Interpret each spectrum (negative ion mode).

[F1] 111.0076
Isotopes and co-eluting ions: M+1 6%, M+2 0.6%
vs, 50-100%: [83.013 [C4H3O2- loss of CO]]
s, 15-50%: [55.018 [C3H3O- loss of C2O2] / 111.008 [C5H3O3- (precursor)]]
w, 0-4%: [104.144]
Identity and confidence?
Tentative composition C5H3O3-. Confidence 0.52. RT = 4.2 min CE 30.
Candidates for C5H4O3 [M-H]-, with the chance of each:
3-hydroxy-2H-pyran-2-one, O=c1occcc1O 0.17
none of these 0.83

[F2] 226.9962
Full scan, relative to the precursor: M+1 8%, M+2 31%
vs, 50-100%: [99.008 [C4H3O3-] / 111.008 [C5H3O3-] / 112.987 [C4HO4-] / 115.003 [C4H3O4-]]
s, 15-50%: [57.033 [C3H5O-] / 71.013 [C3H3O2-] / 85.028 [C4H5O2-] / 129.018 [C5H5O4- loss of CH3ClO3] / 173.008 [C6H5O6- loss of H3ClO] / 226.996 [C6H8ClO7- (precursor)]]
m, 4-15%: [73.028 [C3H5O2-] / 83.013 [C4H3O2-] / 127.869 / 142.997 [C5H3O5- loss of CH5ClO2] / 155.126 / 180.830 / 183.029 / 183.122 / 191.019 [C6H7O7- loss of HCl]]
w, 0-4%: [59.013 / 68.997 / 87.008 / 109.028 / 127.039 / 153.873 / 155.033 / 159.859 / 208.985]
What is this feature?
C6H8ClO7-; most likely C6H9ClO7 as [M-H]-. No structure assigned. Confidence 0.79. RT = 4.1 min CE 30.
Candidates, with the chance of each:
O=C1OC(C(O)CO)C2(O)OC12O as [M+Cl]- 0.08
5-[(1S)-1,2-dihydroxyethyl]-4-hydroperoxyoxolane-2,3-dione, O=C1OC(C(O)CO)C(OO)C1=O as [M+Cl]- 0.07
5-[(1S)-1,2-dihydroxyethyl]-3,3-dihydroxyoxolane-2,4-dione, O=C1OC(C(O)CO)C(=O)C1(O)O as [M+Cl]- 0.06
O=C(O)C(O)C(O)C(Cl)C(O)C(=O)O as [M-H]- (in silico) 0.04
none of these 0.75

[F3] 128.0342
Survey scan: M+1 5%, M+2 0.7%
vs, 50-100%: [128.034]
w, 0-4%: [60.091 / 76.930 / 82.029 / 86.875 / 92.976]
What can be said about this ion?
Tentative composition C5H6NO3-. RT = 4.2 min CE 30.

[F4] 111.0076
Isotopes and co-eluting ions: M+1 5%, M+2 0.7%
vs, 50-100%: [83.013 [C4H3O2- loss of CO]]
s, 15-50%: [55.018 [C3H3O- loss of C2O2] / 111.008 [C5H3O3- (precursor)]]
What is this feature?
C5H3O3-; most likely C5H4O3 as [M-H]-. No structure assigned. This scan alone may not settle the call. Confidence 0.81. RT = 4.2 min CE 30.
Candidates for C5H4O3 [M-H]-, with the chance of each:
3-hydroxy-2H-pyran-2-one, O=c1occcc1O 0.19
3-Hydroxy-4H-pyran-4-one, O=c1ccocc1O 0.06
4-hydroxyfuran-3-carbaldehyde, O=Cc1cocc1O 0.05
5-hydroxyfuran-2-carbaldehyde, O=Cc1ccc(O)o1 0.04
none of these 0.66

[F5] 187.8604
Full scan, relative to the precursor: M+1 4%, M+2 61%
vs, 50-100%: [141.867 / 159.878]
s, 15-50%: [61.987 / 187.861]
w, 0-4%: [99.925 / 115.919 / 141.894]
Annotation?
Likely inorganic or metal-containing ion. Confidence 0.80. RT = 4.1 min CE 30.

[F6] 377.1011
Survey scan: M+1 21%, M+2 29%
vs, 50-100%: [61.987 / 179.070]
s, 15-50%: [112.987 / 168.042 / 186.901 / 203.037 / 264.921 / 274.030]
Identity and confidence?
Tentative composition C16H22ClO8-. This scan alone may not settle the call. Some main peaks are unassigned, so the spectrum may be mixed. RT = 4.2 min CE 30.

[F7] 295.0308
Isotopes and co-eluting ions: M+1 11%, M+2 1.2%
vs, 50-100%: [103.002 [C3H3O4-]]
s, 15-50%: [59.012 [C2H3O2-]]
m, 4-15%: [214.197]
w, 0-4%: [96.959 / 194.049]
Best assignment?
Tentative composition C9H11O11-. This scan alone may not settle the call. Confidence 0.86. RT = 4.2 min CE 30.
Candidates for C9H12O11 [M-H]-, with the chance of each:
O=C1OC(O)(CO)C(=O)OC(O)(CO)C(=O)OC1CO 0.19
O=COC1OC(OC(C(=O)O)C(=O)O)C(O)C(O)C1O 0.06
none of these 0.75

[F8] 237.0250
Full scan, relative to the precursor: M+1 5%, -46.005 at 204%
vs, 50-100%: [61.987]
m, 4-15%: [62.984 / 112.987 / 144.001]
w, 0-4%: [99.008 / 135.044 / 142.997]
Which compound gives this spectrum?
Likely inorganic or metal-containing ion. Confidence 0.80. RT = 4.2 min CE 30.

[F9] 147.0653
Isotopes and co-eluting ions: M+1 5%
vs, 50-100%: [61.987 / 85.028 [C4H5O2- loss of C2H6O2] / 147.066 [C6H11O4- (precursor)]]
s, 15-50%: [57.033 [C3H5O- loss of C3H6O3] / 71.049 [C4H7O- loss of C2H4O3] / 101.023 [C4H5O3- loss of C2H6O] / 102.948 / 103.039 [C4H7O3- loss of C2H4O]]
m, 4-15%: [58.958 / 87.924 / 101.060 [C5H9O2- loss of CH2O2]]
w, 0-4%: [57.030 / 59.072 / 119.063]
What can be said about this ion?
The ion is C6H11O4-. Confidence 1.00. RT = 4.1 min CE 30.

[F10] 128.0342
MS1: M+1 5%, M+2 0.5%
vs, 50-100%: [128.034 [C5H6NO3- (precursor)]]
w, 0-4%: [68.965 / 82.029 [C4H4NO- loss of CH2O2]]
What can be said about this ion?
The ion is C5H6NO3-. Likely class: Carboxylic acids and derivatives. This scan alone may not settle the call. Confidence 0.97. RT = 4.1 min CE 30.

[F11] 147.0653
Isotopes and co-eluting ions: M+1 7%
vs, 50-100%: [61.987 / 85.028 [C4H5O2- loss of C2H6O2] / 147.065 [C6H11O4- (precursor)]]
s, 15-50%: [101.023 [C4H5O3- loss of C2H6O] / 103.039 [C4H7O3- loss of C2H4O]]
m, 4-15%: [57.033 [C3H5O- loss of C3H6O3] / 71.049 [C4H7O- loss of C2H4O3] / 73.028 [C3H5O2- loss of C3H6O2] / 101.060 [C5H9O2- loss of CH2O2] / 102.948]
w, 0-4%: [58.958 / 59.012 / 72.974]
What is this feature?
The ion is C6H11O4-. Confidence 1.00. RT = 4.1 min CE 30.

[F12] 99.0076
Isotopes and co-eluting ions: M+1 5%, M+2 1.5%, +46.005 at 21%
vs, 50-100%: [71.013 [C3H3O2- loss of CO]]
s, 15-50%: [99.007 [C4H3O3- (precursor)]]
w, 0-4%: [53.002 / 90.119]
Annotation?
The ion is C4H3O3-. This scan alone may not settle the call. Confidence 0.98. RT = 4.1 min CE 30.

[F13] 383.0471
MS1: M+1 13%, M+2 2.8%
vs, 50-100%: [99.008 [C4H3O3-] / 112.987 [C4HO4-] / 129.018 [C5H5O4-] / 142.998 [C5H3O5-] / 173.008 [C6H5O6-]]
s, 15-50%: [71.013 [C3H3O2-] / 111.008 [C5H3O3-]]
m, 4-15%: [50.930 / 57.034 [C3H5O-] / 61.987 / 85.028 [C4H5O2-]]
What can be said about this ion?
Tentative composition C12H15O14-. Confidence 0.82. RT = 4.2 min CE 30.

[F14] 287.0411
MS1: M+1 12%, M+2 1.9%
vs, 50-100%: [115.003 [C4H3O4-] / 175.024 [C6H7O6-]]
s, 15-50%: [139.003]
m, 4-15%: [57.033 [C3H5O-] / 59.012 [C2H3O2-] / 69.033 [C4H5O-] / 71.013 [C3H3O2-] / 85.028 [C4H5O2-] / 87.008 [C3H3O3-] / 97.028 [C5H5O2-] / 99.008 [C4H3O3-] / 111.008 [C5H3O3-] / 112.987 [C4HO4-] / 113.023 [C5H5O3-] / 125.023 [C6H5O3-] / 135.029 [C4H7O5-] / 151.003 / 153.018 [C7H5O4-] / 169.013 [C7H5O5-] / 171.029 [C7H7O5-] / 183.029 [C8H7O5-]]
w, 0-4%: [72.992 / 89.023 / 109.028 / 141.018 / 174.016 / 227.019 / 287.041 [C11H11O9- (precursor)]]
Which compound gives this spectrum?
C11H11O9-; most likely C11H12O9 as [M-H]-. No structure assigned. Confidence 0.76. RT = 4.2 min CE 30.

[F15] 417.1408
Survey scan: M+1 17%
vs, 50-100%: [209.082 [C11H13O4-]]
s, 15-50%: [61.987]
m, 4-15%: [120.985 / 239.803]
What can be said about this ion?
Tentative composition C18H25O11-. Confidence 0.52. RT = 4.1 min CE 30.

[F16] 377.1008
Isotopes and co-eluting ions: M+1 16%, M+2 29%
vs, 50-100%: [61.987 / 168.042 / 179.071 [C10H11O3-] / 331.104]
s, 15-50%: [59.047 / 72.886 / 74.984 / 98.081 / 99.912 / 112.987 [C4HO4-] / 120.955 / 153.018 [C7H5O4-] / 169.051 [C8H9O4-]]
Best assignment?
Tentative composition C16H22ClO8-. Confidence 0.77. RT = 4.1 min CE 30.

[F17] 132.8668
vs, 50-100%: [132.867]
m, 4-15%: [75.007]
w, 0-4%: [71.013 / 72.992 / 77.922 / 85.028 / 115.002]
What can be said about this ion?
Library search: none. No confident formula. The spectrum may be mixed. RT = 4.1 min CE 30.

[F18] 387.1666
vs, 50-100%: [225.113 [C12H17O4-]]
s, 15-50%: [179.071 [C10H11O3-] / 181.123 [C11H17O2-]]
w, 0-4%: [59.013 / 61.987 / 71.013 / 113.023 / 146.037 / 161.060 / 163.112 / 164.047 / 207.103 / 223.134 / 249.114 / 267.124]
What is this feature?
C18H27O9-; most likely C18H28O9 as [M-H]-. No structure assigned. This scan alone may not settle the call. Confidence 0.71. The spectrum may be mixed. RT = 4.1 min CE 30.

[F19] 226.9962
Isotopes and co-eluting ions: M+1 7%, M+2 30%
vs, 50-100%: [99.008 [C4H3O3-] / 112.987 [C4HO4-]]
s, 15-50%: [71.013 [C3H3O2-] / 111.008 [C5H3O3-] / 129.018 [C5H5O4- loss of CH3ClO3] / 173.008 [C6H5O6- loss of H3ClO]]
m, 4-15%: [57.033 [C3H5O-] / 73.028 [C3H5O2-] / 83.013 [C4H3O2-] / 85.028 [C4H5O2-] / 115.002 [C4H3O4-] / 142.998 [C5H3O5- loss of CH5ClO2] / 226.996 [C6H8ClO7- (precursor)]]
w, 0-4%: [59.012 / 68.997 / 87.008 / 101.023 / 145.013 / 191.019 / 208.985]
What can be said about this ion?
C6H8ClO7-; most likely C6H9ClO7 as [M-H]-. No structure assigned. Confidence 0.81. RT = 4.2 min CE 30.
Candidates, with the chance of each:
O=C1OC(C(O)CO)C2(O)OC12O as [M+Cl]- 0.08
5-[(1S)-1,2-dihydroxyethyl]-4-hydroperoxyoxolane-2,3-dione, O=C1OC(C(O)CO)C(OO)C1=O as [M+Cl]- 0.07
5-[(1S)-1,2-dihydroxyethyl]-3,3-dihydroxyoxolane-2,4-dione, O=C1OC(C(O)CO)C(=O)C1(O)O as [M+Cl]- 0.06
O=C(O)C(O)C(O)C(Cl)C(O)C(=O)O as [M-H]- (in silico) 0.04
none of these 0.75

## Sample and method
Organism: Arabidopsis thaliana
Acquired on: Thermo Q Exactive HF hybrid Orbitrap
Preparation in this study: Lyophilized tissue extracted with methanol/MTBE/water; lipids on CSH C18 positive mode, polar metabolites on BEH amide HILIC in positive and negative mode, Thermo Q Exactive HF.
Method: HILIC amide, negative mode
Material: plant tissue
Data set: Arabidopsis Nit1 knockout metabolomics
